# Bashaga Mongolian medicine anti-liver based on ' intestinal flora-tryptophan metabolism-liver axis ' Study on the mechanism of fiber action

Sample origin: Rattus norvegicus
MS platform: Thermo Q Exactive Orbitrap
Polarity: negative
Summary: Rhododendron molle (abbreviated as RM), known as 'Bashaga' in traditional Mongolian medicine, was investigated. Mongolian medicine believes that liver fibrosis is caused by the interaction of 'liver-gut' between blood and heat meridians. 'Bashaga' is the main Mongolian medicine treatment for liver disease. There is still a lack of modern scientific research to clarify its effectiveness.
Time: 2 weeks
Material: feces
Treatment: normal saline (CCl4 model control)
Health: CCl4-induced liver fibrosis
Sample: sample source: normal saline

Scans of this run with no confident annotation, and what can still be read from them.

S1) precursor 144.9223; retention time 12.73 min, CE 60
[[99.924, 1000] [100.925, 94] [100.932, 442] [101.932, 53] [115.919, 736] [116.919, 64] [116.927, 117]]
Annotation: Reads as inorganic or metal-containing ion. Confidence 0.80.

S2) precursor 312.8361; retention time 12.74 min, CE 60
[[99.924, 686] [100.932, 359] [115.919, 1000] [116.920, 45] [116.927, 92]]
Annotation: Reads as inorganic or metal-containing ion. Confidence 0.80.

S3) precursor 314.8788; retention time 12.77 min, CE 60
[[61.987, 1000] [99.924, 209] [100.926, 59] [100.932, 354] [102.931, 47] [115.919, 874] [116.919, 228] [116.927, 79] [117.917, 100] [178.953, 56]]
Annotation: Reads as inorganic or metal-containing ion. Confidence 0.80.

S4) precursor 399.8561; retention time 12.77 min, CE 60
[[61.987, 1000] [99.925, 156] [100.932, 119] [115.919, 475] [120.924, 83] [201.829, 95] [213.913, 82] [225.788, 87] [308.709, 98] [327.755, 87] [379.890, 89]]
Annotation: Reads as inorganic or metal-containing ion. Confidence 0.65.

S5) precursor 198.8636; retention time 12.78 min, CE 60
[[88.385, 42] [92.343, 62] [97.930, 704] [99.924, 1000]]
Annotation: Reads as inorganic or metal-containing ion. A better scan would help confirm this. Confidence 0.78.

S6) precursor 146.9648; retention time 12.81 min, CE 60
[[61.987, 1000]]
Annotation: Reads as inorganic or metal-containing ion. Confidence 0.65.

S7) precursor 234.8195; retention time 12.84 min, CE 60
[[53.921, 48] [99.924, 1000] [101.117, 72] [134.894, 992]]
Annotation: Reads as inorganic or metal-containing ion. Confidence 0.80.

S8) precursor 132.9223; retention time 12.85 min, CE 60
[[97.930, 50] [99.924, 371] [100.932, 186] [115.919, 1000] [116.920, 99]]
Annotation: Reads as inorganic or metal-containing ion. Confidence 0.80.

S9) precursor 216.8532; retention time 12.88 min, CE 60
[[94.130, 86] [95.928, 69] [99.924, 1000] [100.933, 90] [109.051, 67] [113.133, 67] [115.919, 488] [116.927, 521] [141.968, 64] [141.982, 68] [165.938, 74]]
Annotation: Reads as inorganic or metal-containing ion. Confidence 0.80.

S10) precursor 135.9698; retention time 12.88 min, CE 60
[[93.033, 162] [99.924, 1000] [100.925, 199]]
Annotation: Reads as inorganic or metal-containing ion. Confidence 0.80. The spectrum may be mixed.

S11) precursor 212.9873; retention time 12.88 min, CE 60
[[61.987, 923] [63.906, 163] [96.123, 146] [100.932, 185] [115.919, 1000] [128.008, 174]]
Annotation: Reads as inorganic or metal-containing ion. Confidence 0.80.

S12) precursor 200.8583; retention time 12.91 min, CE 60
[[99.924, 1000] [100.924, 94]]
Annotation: Reads as inorganic or metal-containing ion. Confidence 0.80.

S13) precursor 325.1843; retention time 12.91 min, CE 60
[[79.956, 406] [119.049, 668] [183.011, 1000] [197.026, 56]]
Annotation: Composition C18H29O3S-; not identified further. A better scan would help confirm this.

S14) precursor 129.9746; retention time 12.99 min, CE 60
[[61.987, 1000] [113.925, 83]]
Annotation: Reads as inorganic or metal-containing ion. Confidence 0.80.
